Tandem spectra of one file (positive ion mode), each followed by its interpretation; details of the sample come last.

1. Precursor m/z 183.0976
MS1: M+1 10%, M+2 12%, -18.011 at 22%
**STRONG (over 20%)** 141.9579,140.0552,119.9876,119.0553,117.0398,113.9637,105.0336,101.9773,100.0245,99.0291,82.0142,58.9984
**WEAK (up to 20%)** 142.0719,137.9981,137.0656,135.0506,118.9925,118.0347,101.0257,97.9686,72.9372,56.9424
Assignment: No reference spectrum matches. No formula scored well. tR 6.0 min. CE 40.

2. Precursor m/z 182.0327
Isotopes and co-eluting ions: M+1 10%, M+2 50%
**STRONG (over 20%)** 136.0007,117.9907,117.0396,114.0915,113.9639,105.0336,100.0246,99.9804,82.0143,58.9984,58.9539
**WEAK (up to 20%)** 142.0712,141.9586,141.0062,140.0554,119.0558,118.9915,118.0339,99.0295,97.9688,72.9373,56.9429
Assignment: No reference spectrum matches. No formula scored well. tR 6.0 min. CE 40.

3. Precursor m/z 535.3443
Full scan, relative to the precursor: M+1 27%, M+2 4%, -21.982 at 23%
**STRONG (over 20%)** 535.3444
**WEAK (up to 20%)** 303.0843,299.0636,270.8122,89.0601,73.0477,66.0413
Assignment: The ion is C25H52NaO10+. This ion alone may not settle the call. tR 6.0 min. CE 40.

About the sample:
Source: Homo sapiens
MS platform: Thermo Q Exactive HF-X Orbitrap
Study design: Untargeted metabolomics of ferroptosis-resistant gastric cancer cells (SNU-668, Erastin-resistant) with ESRP1 knocked down by shRNA versus non-targeting control shRNA. The study asks how loss of ESRP1 changes cell metabolism.
Method: positive ion mode
Genotype: ESRP1 knockdown (shRNA)
Strain: SNU-668 Erastin-resistant
Material: gastric cancer cells
Sample: sample source: siESRP1_3
Title: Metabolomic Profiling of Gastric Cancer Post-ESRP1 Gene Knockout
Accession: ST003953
